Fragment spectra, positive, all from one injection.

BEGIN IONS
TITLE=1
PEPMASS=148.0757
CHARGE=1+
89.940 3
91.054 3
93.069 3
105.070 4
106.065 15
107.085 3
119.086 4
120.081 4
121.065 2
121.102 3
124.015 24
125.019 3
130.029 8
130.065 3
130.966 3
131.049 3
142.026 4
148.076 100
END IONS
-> Ion formula C9H10NO+; adduct and structure open. Elutes at 2.9 min.

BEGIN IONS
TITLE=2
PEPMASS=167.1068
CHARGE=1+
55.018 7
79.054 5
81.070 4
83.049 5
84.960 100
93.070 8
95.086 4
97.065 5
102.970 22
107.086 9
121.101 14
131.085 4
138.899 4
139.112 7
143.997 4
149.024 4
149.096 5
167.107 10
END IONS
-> Ion formula C10H15O2+; adduct and structure open. Much of the strong signal is not assigned to this ion. Elutes at 3.0 min.

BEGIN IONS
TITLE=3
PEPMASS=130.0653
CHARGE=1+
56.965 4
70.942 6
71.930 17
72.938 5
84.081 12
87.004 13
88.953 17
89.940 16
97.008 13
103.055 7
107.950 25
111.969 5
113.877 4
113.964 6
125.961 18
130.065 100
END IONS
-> Tentative composition C9H8N+. Much of the strong signal is not assigned to this ion. Elutes at 3.1 min.

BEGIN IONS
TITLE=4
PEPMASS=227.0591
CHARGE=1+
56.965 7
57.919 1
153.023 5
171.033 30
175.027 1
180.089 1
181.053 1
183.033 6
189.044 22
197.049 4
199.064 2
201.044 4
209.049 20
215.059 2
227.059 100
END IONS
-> Reads as metal adduct ion. Elutes at 3.2 min.

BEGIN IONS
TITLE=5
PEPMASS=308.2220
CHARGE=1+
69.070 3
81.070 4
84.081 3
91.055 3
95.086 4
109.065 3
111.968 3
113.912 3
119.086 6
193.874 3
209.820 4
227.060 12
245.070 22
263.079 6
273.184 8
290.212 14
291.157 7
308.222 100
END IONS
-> Ion formula C18H30NO3+; adduct and structure open. This scan alone may not settle the call. Elutes at 3.2 min.

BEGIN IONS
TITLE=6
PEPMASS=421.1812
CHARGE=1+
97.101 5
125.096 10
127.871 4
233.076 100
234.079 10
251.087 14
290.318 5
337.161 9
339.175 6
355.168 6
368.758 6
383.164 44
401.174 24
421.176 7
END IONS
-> Precursor loses HF to 401.174. Low-mass fragments fit 125.096 C8H13O+. Elutes at 3.2 min.

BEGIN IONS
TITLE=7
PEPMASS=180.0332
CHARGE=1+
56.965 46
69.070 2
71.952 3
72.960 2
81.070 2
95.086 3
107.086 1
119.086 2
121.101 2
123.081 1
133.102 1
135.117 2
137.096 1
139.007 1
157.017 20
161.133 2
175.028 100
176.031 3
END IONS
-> Likely calcium adduct ion: CaC7H10NO2+. Elutes at 3.2 min.

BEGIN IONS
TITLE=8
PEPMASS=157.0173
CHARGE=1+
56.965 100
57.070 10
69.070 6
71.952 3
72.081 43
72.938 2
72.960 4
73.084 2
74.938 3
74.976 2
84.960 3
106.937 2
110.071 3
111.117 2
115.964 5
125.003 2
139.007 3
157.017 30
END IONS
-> Reads as inorganic or metal-containing ion. This scan alone may not settle the call. Elutes at 3.2 min.

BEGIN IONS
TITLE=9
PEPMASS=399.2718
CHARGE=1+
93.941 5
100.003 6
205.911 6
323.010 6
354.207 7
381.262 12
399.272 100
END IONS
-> Tentative composition C20H40NaO6+. Elutes at 3.2 min.

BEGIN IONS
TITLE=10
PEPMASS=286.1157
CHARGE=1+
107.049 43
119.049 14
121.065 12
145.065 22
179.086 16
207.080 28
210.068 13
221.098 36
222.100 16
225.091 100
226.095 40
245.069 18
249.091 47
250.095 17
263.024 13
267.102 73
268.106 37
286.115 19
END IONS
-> C17H17O4+; most likely C17H16O4 as [M+H]+. No structure assigned. The selected precursor is its M+1 isotope peak. Elutes at 3.2 min.

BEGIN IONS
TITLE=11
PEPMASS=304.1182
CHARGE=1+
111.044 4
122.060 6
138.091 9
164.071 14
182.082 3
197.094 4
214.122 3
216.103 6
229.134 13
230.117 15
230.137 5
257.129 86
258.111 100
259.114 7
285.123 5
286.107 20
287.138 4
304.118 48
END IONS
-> Precursor loses H2O to 286.107, C2H2O3 to 230.117. Low-mass fragments fit 138.091 C8H12NO+, 122.060 C7H8NO+. Elutes at 3.3 min.

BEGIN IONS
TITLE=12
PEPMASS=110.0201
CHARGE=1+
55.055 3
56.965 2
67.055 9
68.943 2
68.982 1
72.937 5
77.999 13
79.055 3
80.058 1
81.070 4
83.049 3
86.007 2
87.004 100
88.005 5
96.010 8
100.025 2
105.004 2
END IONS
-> Likely magnesium adduct ion: MgC2H4N3O+. This scan alone may not settle the call. Elutes at 3.4 min.

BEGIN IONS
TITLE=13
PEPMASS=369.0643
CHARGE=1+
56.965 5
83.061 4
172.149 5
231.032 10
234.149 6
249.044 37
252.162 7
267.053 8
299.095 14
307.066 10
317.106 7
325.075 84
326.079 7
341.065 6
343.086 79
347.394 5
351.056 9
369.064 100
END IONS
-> Reads as metal adduct ion. Elutes at 3.4 min.

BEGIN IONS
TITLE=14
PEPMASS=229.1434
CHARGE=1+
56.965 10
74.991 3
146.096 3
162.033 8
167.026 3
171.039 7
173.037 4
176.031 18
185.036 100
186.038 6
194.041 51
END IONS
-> Tentative composition C12H21O4+. This ion alone may not settle the call. Much of the strong signal is not assigned to this ion. Elutes at 3.4 min.

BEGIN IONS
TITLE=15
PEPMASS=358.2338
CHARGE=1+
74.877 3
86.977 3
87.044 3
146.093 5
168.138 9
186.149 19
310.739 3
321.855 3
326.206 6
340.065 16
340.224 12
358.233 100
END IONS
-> Tentative composition C17H32N3O5+. This scan alone may not settle the call. Elutes at 3.4 min.
Assigned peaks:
- 87.044 C4H7O2+
- 146.093 C5H12N3O2+
- 168.138 C10H18NO+
- 186.149 C10H20NO2+
- 340.224 C17H30N3O4+ (H2O lost)
- 358.233 C17H32N3O5+ (precursor)

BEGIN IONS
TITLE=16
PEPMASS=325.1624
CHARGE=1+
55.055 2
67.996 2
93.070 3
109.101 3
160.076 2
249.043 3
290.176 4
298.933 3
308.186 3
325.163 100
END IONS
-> Tentative composition C15H26NaO6+. This scan alone may not settle the call. Elutes at 3.4 min.

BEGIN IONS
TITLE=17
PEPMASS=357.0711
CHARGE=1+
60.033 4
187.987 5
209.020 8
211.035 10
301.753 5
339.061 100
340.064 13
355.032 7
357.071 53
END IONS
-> Precursor loses H2O to 339.061. Candidate ion formulas, none certain: C17H13N2O7+ (55% of fragment height). Elutes at 3.4 min.

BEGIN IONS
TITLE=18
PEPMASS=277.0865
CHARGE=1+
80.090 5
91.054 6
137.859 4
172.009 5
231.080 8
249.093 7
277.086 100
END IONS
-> Ion formula C18H13O3+; adduct and structure open. This scan alone may not settle the call. Elutes at 3.4 min.

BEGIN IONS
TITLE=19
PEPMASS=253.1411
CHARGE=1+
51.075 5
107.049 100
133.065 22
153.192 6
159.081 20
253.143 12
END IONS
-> Candidate ion formulas, none certain: C12H22NaO4+ (81% of fragment height). Elutes at 3.4 min.

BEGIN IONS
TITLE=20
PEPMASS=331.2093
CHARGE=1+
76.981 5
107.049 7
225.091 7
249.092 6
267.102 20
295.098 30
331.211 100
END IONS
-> Ion formula C15H32NaO6+; adduct and structure open. This ion alone may not settle the call. Elutes at 3.4 min.

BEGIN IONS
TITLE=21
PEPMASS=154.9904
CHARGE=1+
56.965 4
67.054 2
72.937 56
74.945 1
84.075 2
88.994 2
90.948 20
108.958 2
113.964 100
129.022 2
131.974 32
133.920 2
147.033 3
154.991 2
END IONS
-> Reads as inorganic or metal-containing ion. Elutes at 3.5 min.

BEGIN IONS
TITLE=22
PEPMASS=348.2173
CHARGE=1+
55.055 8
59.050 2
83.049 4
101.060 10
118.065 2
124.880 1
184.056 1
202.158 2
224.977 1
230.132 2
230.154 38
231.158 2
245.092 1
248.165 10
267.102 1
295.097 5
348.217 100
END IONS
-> Tentative composition C20H30NO4+. Elutes at 3.5 min.
Assigned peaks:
- 55.055 C4H7+
- 59.050 C3H7O+
- 83.049 C5H7O+
- 101.060 C5H9O2+
- 118.065 C8H8N+
- 202.158 C14H20N+
- 230.154 C15H20NO+
- 248.165 C15H22NO2+
- 348.217 C20H30NO4+ (precursor)
Structure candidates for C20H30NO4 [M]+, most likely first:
- O=C(O)CCCCCCCC=Cc1cccc[n+]1CCCCC(=O)O (in silico): 13%
- O=C(O)CCCCCCCC=Cc1ccc[n+](CCCCC(=O)O)c1 (in silico): 4%
- not listed: 83%

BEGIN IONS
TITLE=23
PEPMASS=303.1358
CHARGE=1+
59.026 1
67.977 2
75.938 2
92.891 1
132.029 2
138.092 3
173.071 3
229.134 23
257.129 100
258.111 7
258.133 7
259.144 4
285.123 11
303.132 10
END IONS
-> Tentative composition C19H20NaO2+. This ion alone may not settle the call. Elutes at 3.5 min.

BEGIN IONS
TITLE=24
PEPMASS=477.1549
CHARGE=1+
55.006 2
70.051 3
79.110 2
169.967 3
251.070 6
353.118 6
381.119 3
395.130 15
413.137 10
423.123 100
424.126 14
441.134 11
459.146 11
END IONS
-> C27H25O8+; most likely C27H24O8 as [M+H]+. No structure assigned. Elutes at 3.5 min.
Assigned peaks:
- 251.070 C16H11O3+
- 353.118 C24H17O3+
- 423.123 C27H19O5+ (3 H2O lost)
- 441.134 C27H21O6+ (2 H2O lost)

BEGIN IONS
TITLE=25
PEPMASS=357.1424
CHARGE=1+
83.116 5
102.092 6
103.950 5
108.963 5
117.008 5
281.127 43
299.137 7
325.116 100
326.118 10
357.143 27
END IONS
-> C17H22N2NaO5+; most likely C17H22N2O5 as [M+Na]+. No structure assigned. Class: Carboxylic acids and derivatives. Elutes at 3.6 min.
Assigned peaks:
- 102.092 C5H12NO+
- 281.127 C15H18N2NaO2+ (C2H4O3 lost)
- 299.137 C15H20N2NaO3+ (C2H2O2 lost)
- 325.116 C16H18N2NaO4+ (CH4O lost)
- 357.143 C17H22N2NaO5+ (precursor)

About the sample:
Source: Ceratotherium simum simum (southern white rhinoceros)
MS platform: Q Exactive
Study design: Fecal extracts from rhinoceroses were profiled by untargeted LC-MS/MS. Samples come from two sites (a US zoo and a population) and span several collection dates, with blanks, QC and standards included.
Sample: method: C18 reverse phase, positive ESI, Q Exactive; setting: zoo; health: healthy; sex: female; latitude and longitude as deposited: 32.88 N, 117.23 W; material: feces; extract: methanol-water (1:1)
Study: SD Zoo - Rhino fecal samples 2019
